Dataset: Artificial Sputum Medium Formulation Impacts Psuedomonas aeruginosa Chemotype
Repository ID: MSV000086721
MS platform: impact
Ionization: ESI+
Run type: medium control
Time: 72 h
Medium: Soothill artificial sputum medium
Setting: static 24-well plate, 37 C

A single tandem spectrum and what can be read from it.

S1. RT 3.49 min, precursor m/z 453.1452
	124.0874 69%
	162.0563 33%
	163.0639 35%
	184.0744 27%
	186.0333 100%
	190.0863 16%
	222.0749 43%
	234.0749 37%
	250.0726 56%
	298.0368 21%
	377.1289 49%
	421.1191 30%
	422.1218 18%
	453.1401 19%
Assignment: Neutral losses: CH4O to 421.1191.
